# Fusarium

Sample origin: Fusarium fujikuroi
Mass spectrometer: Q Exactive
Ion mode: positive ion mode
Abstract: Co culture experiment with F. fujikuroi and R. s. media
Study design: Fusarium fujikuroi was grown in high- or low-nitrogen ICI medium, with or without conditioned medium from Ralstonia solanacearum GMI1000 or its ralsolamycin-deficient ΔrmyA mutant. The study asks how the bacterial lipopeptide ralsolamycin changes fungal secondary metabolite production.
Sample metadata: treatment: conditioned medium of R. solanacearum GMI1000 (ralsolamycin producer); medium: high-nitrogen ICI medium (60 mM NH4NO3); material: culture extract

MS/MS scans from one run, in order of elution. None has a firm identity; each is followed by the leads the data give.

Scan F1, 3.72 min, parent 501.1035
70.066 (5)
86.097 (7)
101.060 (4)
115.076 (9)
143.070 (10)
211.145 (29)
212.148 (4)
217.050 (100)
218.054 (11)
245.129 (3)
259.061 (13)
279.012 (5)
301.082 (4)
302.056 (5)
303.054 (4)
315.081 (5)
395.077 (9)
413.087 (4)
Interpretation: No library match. No confident formula. By mass alone: 115.076 C6H11O2+, 86.097 C5H12N+.

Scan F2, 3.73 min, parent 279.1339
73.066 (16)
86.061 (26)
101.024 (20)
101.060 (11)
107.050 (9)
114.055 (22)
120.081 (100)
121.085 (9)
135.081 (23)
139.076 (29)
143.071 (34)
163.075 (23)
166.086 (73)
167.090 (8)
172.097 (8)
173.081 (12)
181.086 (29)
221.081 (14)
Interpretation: Best ion formula, uncertain: C14H19N2O4+. Another ion of the same compound would help confirm this.
Fragment ions: m/z 73.066 C4H9O+; m/z 86.061 C4H8NO+; m/z 101.024 C4H5O3+; m/z 101.060 C5H9O2+; m/z 107.050 C7H7O+; m/z 114.055 C5H8NO2+; m/z 120.081 C8H10N+; m/z 135.081 C9H11O+; m/z 139.076 C8H11O2+; m/z 163.075 C10H11O2+; m/z 166.086 C9H12NO2+; m/z 172.097 C8H14NO3+; m/z 173.081 C8H13O4+; m/z 181.086 C10H13O3+ (C4H6N2O lost); m/z 221.081 C12H13O4+ (C2H6N2 lost)

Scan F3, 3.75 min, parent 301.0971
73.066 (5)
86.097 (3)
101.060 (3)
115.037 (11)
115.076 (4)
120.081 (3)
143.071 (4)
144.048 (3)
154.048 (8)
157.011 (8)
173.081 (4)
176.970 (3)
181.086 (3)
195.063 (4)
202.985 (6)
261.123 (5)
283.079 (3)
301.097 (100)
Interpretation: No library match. No confident formula. By mass alone: 120.081 C8H10N+, 115.076 C6H11O2+, 101.060 C5H9O2+, 86.097 C5H12N+. Often a marker: 120.081 (phenylalanine immonium), 86.097 (leucine or isoleucine immonium); isomers are possible.

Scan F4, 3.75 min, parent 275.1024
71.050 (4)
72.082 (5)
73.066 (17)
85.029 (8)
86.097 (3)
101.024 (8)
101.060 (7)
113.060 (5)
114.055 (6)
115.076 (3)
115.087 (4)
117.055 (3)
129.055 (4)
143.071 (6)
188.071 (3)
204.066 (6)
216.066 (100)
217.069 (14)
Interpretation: Best ion formula, uncertain: C14H15N2O4+. The call may need more than this one scan.
Fragment ions: m/z 71.050 C4H7O+; m/z 72.082 C4H10N+; m/z 73.066 C4H9O+; m/z 85.029 C4H5O2+; m/z 101.024 C4H5O3+; m/z 101.060 C5H9O2+; m/z 113.060 C6H9O2+; m/z 114.055 C5H8NO2+; m/z 204.066 C11H10NO3+ (C3H5NO lost); m/z 216.066 C12H10NO3+ (C2H5NO lost)

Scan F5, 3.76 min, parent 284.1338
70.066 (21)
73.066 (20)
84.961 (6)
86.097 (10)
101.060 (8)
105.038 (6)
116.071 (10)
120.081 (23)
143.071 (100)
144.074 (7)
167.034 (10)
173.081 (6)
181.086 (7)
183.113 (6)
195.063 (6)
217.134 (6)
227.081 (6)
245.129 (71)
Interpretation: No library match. No confident formula. By mass alone: 120.081 C8H10N+, 116.071 C5H10NO2+, 101.060 C5H9O2+, 86.097 C5H12N+. Often a marker: 120.081 (phenylalanine immonium); isomers are possible.

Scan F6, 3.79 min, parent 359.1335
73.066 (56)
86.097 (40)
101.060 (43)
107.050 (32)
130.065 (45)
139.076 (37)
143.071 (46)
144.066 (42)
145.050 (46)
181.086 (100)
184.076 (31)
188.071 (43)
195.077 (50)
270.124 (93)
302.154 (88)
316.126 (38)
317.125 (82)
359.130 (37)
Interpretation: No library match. No confident formula. Losses from the precursor: C2H2O to 317.125. By mass alone: 144.066 C6H10NO3+, 130.065 C9H8N+, 107.050 C7H7O+, 101.060 C5H9O2+, 86.097 C5H12N+. Often a marker: 130.065 (indole methylene); isomers are possible.

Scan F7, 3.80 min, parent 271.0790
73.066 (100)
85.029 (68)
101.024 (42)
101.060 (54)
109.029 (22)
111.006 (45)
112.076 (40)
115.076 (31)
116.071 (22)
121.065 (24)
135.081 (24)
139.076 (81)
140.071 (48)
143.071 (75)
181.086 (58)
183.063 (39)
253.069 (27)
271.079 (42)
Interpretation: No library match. No confident formula. Losses from the precursor: H2O to 253.069. By mass alone: 121.065 C8H9O+, 116.071 C5H10NO2+, 115.076 C6H11O2+, 112.076 C6H10NO+, 109.029 C6H5O2+, 101.060 C5H9O2+, 101.024 C4H5O3+, 85.029 C4H5O2+.

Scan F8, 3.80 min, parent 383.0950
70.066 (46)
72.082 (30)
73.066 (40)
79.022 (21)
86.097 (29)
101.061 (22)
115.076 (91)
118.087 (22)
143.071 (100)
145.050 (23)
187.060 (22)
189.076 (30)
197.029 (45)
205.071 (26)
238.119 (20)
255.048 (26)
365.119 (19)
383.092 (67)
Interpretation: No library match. No confident formula. By mass alone: 118.087 C5H12NO2+, 115.076 C6H11O2+, 101.061 C5H9O2+, 86.097 C5H12N+. Often a marker: 86.097 (leucine or isoleucine immonium); isomers are possible.

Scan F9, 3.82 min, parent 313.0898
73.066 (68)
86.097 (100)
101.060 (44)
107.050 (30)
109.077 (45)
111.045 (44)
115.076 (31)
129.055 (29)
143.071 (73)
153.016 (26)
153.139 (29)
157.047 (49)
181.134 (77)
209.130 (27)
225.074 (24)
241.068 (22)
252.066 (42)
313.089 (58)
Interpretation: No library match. No confident formula. By mass alone: 129.055 C6H9O3+, 115.076 C6H11O2+, 111.045 C6H7O2+, 109.077 C6H9N2+, 107.050 C7H7O+, 101.060 C5H9O2+, 86.097 C5H12N+. Often a marker: 86.097 (leucine or isoleucine immonium); isomers are possible.

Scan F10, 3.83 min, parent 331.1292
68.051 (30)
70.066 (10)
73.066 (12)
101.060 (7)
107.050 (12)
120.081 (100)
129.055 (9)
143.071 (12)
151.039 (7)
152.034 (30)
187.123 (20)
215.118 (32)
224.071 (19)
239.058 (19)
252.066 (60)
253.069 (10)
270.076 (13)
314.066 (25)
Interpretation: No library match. Tentative formulas, best first: C17H19N2O5+ (score 0.23, explains 74%). By mass alone: 129.055 C6H9O3+, 120.081 C8H10N+, 107.050 C7H7O+, 101.060 C5H9O2+. Often a marker: 120.081 (phenylalanine immonium); isomers are possible.

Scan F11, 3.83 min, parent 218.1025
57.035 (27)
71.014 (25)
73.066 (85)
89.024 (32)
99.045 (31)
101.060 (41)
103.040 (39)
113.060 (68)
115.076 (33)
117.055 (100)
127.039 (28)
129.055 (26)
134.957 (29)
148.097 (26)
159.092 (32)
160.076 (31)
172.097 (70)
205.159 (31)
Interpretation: Best ion formula, uncertain: C9H16NO5+. Another ion of the same compound would help confirm this.
Fragment ions: m/z 57.035 C3H5O+; m/z 71.014 C3H3O2+; m/z 73.066 C4H9O+; m/z 89.024 C3H5O3+; m/z 99.045 C5H7O2+; m/z 101.060 C5H9O2+; m/z 103.040 C4H7O3+; m/z 113.060 C6H9O2+; m/z 115.076 C6H11O2+; m/z 117.055 C5H9O3+; m/z 127.039 C6H7O3+ (C3H9NO2 lost); m/z 129.055 C6H9O3+ (C3H7NO2 lost); m/z 172.097 C8H14NO3+ (CH2O2 lost)

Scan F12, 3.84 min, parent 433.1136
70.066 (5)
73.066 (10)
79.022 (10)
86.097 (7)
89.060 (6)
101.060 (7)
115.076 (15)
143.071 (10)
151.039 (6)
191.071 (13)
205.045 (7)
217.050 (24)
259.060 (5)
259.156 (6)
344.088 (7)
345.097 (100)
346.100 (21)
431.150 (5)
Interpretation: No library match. No confident formula. By mass alone: 115.076 C6H11O2+, 101.060 C5H9O2+, 89.060 C4H9O2+, 86.097 C5H12N+, 73.066 C4H9O+.

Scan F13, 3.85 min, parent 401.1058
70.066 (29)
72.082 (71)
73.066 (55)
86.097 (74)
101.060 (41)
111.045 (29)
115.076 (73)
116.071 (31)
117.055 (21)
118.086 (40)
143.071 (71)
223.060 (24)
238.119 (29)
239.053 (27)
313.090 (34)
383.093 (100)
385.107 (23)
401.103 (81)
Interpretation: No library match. No confident formula. By mass alone: 118.086 C5H12NO2+, 117.055 C5H9O3+, 116.071 C5H10NO2+, 115.076 C6H11O2+, 111.045 C6H7O2+, 101.060 C5H9O2+, 86.097 C5H12N+, 72.082 C4H10N+. Often a marker: 86.097 (leucine or isoleucine immonium); isomers are possible.

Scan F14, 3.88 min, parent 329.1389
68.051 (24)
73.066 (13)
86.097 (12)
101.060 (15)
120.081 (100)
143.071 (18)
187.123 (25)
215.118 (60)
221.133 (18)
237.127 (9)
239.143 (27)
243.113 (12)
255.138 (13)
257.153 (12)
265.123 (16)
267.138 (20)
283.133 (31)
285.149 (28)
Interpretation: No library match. No confident formula. By mass alone: 120.081 C8H10N+, 101.060 C5H9O2+, 86.097 C5H12N+. Often a marker: 120.081 (phenylalanine immonium); isomers are possible.

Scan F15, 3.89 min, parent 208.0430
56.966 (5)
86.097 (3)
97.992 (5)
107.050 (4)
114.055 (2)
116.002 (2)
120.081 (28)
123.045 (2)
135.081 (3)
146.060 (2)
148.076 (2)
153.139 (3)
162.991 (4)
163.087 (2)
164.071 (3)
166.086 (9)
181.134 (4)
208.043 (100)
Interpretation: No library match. No confident formula. By mass alone: 123.045 C7H7O2+, 120.081 C8H10N+, 107.050 C7H7O+. Often a marker: 120.081 (phenylalanine immonium); isomers are possible.

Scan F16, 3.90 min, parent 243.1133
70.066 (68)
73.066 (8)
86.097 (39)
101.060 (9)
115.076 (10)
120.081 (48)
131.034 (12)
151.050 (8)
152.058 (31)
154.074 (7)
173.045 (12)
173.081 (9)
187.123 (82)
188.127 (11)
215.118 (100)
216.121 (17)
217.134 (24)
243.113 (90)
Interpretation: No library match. No confident formula. By mass alone: 120.081 C8H10N+, 115.076 C6H11O2+, 86.097 C5H12N+, 73.066 C4H9O+. Often a marker: 120.081 (phenylalanine immonium), 86.097 (leucine or isoleucine immonium); isomers are possible.

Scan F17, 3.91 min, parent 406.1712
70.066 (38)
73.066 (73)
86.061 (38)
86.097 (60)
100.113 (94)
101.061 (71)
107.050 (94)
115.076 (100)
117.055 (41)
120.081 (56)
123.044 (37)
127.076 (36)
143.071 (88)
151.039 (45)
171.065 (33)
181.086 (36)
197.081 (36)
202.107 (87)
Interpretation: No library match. Tentative formulas, best first: C17H28NO10+ (score 0.70, explains 86%). Under C17H28NO10+: fragments: 202.107 C9H16NO4+, 197.081 C10H13O4+, 181.086 C10H13O3+, 171.065 C8H11O4+, 151.039 C8H7O3+, 127.076 C7H11O2+, 123.044 C7H7O2+, 117.055 C5H9O3+, 115.076 C6H11O2+, 107.050 C7H7O+, 101.061 C5H9O2+, 73.066 C4H9O+.

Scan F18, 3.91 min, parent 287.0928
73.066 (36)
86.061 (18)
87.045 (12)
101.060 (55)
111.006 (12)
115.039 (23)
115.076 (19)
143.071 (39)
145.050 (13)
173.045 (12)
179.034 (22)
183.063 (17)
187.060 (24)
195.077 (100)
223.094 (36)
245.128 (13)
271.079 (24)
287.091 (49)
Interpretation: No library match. No confident formula. By mass alone: 115.076 C6H11O2+, 115.039 C5H7O3+, 101.060 C5H9O2+, 87.045 C4H7O2+, 86.061 C4H8NO+.

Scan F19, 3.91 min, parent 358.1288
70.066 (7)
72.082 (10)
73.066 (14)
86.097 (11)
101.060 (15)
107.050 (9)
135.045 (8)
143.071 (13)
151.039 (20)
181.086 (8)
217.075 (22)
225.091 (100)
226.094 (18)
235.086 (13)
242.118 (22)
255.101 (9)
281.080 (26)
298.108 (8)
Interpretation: Reads as metal adduct ion.

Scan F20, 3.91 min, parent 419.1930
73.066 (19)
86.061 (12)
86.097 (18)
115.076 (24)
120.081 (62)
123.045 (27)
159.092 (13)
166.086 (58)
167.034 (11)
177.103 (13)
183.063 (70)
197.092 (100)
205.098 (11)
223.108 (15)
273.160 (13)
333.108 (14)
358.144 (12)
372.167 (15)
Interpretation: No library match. No confident formula. By mass alone: 159.092 C10H11N2+, 123.045 C7H7O2+, 120.081 C8H10N+, 115.076 C6H11O2+, 86.097 C5H12N+, 86.061 C4H8NO+. Often a marker: 120.081 (phenylalanine immonium), 86.097 (leucine or isoleucine immonium); isomers are possible.

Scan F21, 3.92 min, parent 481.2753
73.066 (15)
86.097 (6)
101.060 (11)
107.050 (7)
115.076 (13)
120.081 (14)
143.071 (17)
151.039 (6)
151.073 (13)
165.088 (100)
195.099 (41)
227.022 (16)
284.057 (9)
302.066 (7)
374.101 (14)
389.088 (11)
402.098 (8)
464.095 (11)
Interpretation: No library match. No confident formula. By mass alone: 120.081 C8H10N+, 115.076 C6H11O2+, 107.050 C7H7O+, 101.060 C5H9O2+, 86.097 C5H12N+.

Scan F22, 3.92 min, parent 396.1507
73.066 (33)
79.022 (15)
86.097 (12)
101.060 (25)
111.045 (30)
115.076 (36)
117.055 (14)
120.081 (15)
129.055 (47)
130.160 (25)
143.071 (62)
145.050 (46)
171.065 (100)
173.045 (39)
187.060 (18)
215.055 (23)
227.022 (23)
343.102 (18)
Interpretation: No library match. No confident formula. By mass alone: 130.160 C8H20N+, 129.055 C6H9O3+, 120.081 C8H10N+, 117.055 C5H9O3+, 115.076 C6H11O2+, 111.045 C6H7O2+, 101.060 C5H9O2+, 86.097 C5H12N+, 73.066 C4H9O+.

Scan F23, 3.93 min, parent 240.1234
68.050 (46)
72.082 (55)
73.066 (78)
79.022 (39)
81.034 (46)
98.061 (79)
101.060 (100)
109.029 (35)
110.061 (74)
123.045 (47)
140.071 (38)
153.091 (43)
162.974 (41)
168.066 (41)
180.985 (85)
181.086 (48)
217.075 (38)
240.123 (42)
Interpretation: Best ion formula, uncertain: C12H18NO4+. Another ion of the same compound would help confirm this.
Fragment ions: m/z 68.050 C4H6N+; m/z 72.082 C4H10N+; m/z 73.066 C4H9O+; m/z 81.034 C5H5O+; m/z 98.061 C5H8NO+; m/z 101.060 C5H9O2+; m/z 109.029 C6H5O2+; m/z 110.061 C6H8NO+; m/z 123.045 C7H7O2+; m/z 140.071 C7H10NO2+; m/z 153.091 C9H13O2+ (C3H5NO2 lost); m/z 168.066 C8H10NO3+ (C4H8O lost); m/z 181.086 C10H13O3+ (C2H5NO lost); m/z 240.123 C12H18NO4+ precursor

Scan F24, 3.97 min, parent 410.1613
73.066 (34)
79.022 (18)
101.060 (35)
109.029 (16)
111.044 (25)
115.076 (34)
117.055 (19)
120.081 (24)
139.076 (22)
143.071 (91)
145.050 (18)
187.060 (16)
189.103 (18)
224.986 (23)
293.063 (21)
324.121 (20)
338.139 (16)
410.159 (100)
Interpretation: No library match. Tentative formulas, best first: C18H29NNaO6S+ (score 0.09, explains 92%). By mass alone: 145.050 C6H9O4+, 139.076 C8H11O2+, 120.081 C8H10N+, 117.055 C5H9O3+, 115.076 C6H11O2+, 111.044 C6H7O2+, 109.029 C6H5O2+, 101.060 C5H9O2+, 73.066 C4H9O+. Often a marker: 120.081 (phenylalanine immonium); isomers are possible.

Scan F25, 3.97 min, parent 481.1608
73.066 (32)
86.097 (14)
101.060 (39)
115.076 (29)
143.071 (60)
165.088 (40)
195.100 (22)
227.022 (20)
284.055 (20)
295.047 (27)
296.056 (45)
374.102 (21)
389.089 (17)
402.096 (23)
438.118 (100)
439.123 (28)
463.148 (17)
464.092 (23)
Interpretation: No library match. Tentative formulas, best first: C25H25N2O8+ (score 0.34, explains 68%). By mass alone: 115.076 C6H11O2+, 101.060 C5H9O2+, 86.097 C5H12N+.
